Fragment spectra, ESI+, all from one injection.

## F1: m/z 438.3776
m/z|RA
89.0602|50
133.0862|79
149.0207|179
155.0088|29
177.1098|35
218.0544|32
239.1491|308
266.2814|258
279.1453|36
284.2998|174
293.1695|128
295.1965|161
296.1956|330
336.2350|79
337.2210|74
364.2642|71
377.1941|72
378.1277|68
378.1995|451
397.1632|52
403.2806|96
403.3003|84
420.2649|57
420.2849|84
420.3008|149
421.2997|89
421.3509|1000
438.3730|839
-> C23H52NO6+; most likely C23H48O6 as [M+NH4]+. No structure assigned. Eluted at 130 s.

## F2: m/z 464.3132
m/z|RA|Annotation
95.0870|11|
109.1001|6|
155.0096|9|
173.0204|6|
207.2135|10|
257.2263|6|
292.2993|235|C20H38N+
303.2319|251|C20H31O2+
310.3105|155|C20H40NO+
320.2584|18|C20H34NO2+
321.2397|38|C20H33O3+
390.2765|34|C20H41NO4P+
446.3031|148|C23H45NO5P+
447.3155|50|
464.3157|1000|C23H47NO6P+ (precursor)
-> Tentatively the lipid LPE O-18:2 (C23H46NO6P, [M+H]+). Estimated probability 0.54. Eluted at 130 s.

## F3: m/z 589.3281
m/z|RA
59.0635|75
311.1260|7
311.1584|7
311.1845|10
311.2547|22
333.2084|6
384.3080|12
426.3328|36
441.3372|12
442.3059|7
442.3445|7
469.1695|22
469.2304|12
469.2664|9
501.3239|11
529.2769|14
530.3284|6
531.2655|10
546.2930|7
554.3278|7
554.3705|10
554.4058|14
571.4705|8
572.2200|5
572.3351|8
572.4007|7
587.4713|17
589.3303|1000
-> Best ion formula, uncertain: C35H45N2O6+. This ion alone may not settle the call. Eluted at 131 s.

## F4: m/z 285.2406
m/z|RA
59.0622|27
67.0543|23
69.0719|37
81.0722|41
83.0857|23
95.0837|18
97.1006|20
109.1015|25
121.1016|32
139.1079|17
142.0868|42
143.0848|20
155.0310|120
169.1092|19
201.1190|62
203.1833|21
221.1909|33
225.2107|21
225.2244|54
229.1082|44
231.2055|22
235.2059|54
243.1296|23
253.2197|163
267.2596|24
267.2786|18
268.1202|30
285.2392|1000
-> Low-mass fragments fit 97.1006 C7H13+, 83.0857 C6H11+, 67.0543 C5H7+. Eluted at 132 s.

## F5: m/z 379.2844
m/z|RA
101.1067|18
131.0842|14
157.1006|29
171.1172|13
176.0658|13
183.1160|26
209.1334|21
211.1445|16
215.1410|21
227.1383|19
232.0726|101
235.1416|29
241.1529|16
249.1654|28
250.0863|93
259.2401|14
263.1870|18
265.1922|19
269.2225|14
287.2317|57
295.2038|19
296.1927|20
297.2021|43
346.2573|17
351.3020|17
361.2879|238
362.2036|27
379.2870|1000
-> Best ion formula, uncertain: C23H39O4+. Eluted at 133 s.

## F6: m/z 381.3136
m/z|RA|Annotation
95.0835|19|
102.1266|34|
103.1324|23|
121.1017|28|C9H13+
145.1001|33|C11H13+
147.1141|23|
157.0972|29|
159.1147|24|
171.1204|22|
185.1340|30|
187.1536|15|
197.1332|15|C15H17+
222.1313|17|
223.1504|25|
229.1546|15|
251.0491|35|
251.1768|25|
252.0517|29|
279.1969|17|
280.2139|37|
281.2289|23|
293.2162|19|
299.2021|23|
321.1853|18|
321.2495|18|
363.3038|304|C27H39+
364.3104|24|
381.3131|1000|C27H41O+ (precursor)
-> Best ion formula, uncertain: C27H41O+. This scan alone may not settle the call. Estimated probability 0.88. Eluted at 133 s.
Structure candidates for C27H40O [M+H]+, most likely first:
- 0.08 CC#CCCCC(C)C1CCC2C3=CC=C4CC(O)CCC4(C)C3CCC21C
- 0.08 CC(=CCCC(C)C1CCC2C3=CC=C4CCCCC4(C)C3=CCC21C)CO
- 0.06 CC(CO)CC=CC(C)C1CCC2C3=CC=C4CCCCC4(C)C3=CCC21C
- 0.06 Phycomysterol A, C=C(CCC(C)C1CCC2c3ccc4c(c3CCC21C)CCC(O)C4)C(C)C
- 0.05 CC(C)CC=CC(C)C1CCC2C3=CC=C4CC(O)CCC4(C)C3=CCC21C
- 0.67 something else

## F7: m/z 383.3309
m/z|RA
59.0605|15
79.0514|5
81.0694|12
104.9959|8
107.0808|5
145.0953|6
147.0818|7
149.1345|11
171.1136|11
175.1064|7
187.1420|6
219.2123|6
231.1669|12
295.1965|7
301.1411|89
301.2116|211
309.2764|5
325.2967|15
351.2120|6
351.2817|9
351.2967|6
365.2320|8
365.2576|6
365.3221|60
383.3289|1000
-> Neutral losses: H2O to 365.3221. Low-mass fragments fit 81.0694 C6H9+, 59.0605 C2H7N2+. Eluted at 133 s.

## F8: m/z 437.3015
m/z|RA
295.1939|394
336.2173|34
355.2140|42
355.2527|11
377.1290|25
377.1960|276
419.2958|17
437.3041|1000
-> Best ion formula, uncertain: C27H42NaO3+. This ion alone may not settle the call. Eluted at 135 s.

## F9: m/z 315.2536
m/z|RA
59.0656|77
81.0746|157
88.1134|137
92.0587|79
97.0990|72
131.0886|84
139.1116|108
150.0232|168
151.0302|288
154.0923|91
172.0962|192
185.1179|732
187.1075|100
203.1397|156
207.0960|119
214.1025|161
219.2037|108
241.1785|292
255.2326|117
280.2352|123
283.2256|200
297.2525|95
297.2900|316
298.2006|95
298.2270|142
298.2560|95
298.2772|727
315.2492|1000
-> Neutral losses: NH3 to 298.2270, CH4O to 283.2256, C2H4O2 to 255.2326. Eluted at 139 s.

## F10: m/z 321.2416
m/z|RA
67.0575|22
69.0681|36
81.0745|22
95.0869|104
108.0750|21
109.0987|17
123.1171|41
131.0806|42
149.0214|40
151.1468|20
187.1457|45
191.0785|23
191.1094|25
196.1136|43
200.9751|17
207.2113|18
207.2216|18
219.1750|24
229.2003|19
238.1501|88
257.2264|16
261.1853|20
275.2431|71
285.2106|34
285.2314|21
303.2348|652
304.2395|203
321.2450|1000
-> Low-mass fragments fit 123.1171 C9H15+. Eluted at 140 s.

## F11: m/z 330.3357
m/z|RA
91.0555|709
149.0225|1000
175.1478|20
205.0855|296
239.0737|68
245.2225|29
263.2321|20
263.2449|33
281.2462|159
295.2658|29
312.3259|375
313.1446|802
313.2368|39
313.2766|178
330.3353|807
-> Best ion formula, uncertain: C20H44NO2+. Much of the strong signal is not assigned to this ion. Eluted at 140 s.

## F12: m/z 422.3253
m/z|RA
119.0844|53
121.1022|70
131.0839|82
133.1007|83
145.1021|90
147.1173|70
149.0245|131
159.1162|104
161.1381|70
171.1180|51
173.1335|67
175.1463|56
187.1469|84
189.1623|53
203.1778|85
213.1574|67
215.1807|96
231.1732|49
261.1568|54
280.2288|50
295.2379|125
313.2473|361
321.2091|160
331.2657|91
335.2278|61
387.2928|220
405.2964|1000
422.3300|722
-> Neutral losses: NH3 to 405.2964. Low-mass fragments fit 173.1335 C13H17+, 159.1162 C12H15+, 147.1173 C11H15+, 145.1021 C11H13+, 133.1007 C10H13+, 121.1022 C9H13+. Eluted at 140 s.

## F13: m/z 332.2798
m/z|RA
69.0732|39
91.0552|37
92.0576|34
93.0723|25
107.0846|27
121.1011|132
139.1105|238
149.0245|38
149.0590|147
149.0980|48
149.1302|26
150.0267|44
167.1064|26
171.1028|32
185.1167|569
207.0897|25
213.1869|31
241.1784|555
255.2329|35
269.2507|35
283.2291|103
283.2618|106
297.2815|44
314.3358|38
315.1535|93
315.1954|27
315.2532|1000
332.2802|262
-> Likely Dibutyl sebacate, CCCCOC(=O)CCCCCCCCC(=O)OCCCC (C18H34O4, [M+NH4]+). Eluted at 142 s.

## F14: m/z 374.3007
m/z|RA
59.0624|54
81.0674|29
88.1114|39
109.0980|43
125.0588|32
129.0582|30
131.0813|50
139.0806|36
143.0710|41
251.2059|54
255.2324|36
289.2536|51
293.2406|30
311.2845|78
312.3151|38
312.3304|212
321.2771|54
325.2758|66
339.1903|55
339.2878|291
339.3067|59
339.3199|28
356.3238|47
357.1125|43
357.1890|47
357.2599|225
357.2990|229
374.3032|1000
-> Low-mass fragments fit 88.1114 C5H14N+. Eluted at 142 s.

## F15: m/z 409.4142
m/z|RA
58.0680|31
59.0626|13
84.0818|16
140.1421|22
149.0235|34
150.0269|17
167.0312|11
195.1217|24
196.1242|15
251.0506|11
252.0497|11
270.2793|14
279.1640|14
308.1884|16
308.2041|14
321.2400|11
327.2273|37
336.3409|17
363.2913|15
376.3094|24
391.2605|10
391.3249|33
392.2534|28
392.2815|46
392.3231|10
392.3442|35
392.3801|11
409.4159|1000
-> Low-mass fragments fit 140.1421 C9H18N+, 84.0818 C5H10N+. Possible markers: 84.0818 (lysine or pipecolate immonium). Eluted at 142 s.

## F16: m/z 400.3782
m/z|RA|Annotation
88.1127|146|C5H14N+
166.0848|35|
192.1011|51|
311.2941|780|C20H39O2+
333.2792|40|
351.2887|95|
365.3021|18|
365.3362|40|
382.3104|32|
383.3150|80|
400.3781|1000|C24H50NO3+ (precursor)
-> Best ion formula, uncertain: C24H50NO3+. Estimated probability 0.75. Eluted at 145 s.
Structure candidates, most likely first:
- 0.10 2-hydroxyethyl-dimethyl-(2-octadecanoyloxyethyl)azanium, CCCCCCCCCCCCCCCCCC(=O)OCC[N+](C)(C)CCO as [M]+
- 0.04 23-oxotetracosanoic acid, CC(=O)CCCCCCCCCCCCCCCCCCCCCC(=O)O as [M+NH4]+
- 0.86 something else

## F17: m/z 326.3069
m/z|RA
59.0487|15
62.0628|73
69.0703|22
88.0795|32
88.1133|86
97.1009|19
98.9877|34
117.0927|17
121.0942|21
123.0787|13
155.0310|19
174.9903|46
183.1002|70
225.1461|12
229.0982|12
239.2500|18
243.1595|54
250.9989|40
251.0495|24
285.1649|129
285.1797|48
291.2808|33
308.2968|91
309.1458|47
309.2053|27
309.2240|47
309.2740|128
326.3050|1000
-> Best ion formula, uncertain: C20H40NO2+. Eluted at 149 s.

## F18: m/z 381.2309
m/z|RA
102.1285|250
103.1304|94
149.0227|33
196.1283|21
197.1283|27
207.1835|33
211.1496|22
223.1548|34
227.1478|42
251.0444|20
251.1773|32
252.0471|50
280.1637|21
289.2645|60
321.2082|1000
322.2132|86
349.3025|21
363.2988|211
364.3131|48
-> Neutral losses: C2H4O2 to 321.2082. Low-mass fragments fit 102.1285 C6H16N+. Eluted at 150 s.

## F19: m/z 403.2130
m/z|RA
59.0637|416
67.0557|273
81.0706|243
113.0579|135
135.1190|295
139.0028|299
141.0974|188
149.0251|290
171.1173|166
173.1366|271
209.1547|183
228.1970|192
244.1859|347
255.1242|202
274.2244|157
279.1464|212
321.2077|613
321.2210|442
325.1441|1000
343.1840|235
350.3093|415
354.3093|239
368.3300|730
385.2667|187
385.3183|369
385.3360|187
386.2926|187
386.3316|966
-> Low-mass fragments fit 171.1173 C13H15+, 81.0706 C6H9+. Eluted at 150 s.

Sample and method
Organism or sample type: Mus musculus
Treatment: BSA (control)
Genotype: wild type
Material: macrophages
Method: QTOF positive mode
Title: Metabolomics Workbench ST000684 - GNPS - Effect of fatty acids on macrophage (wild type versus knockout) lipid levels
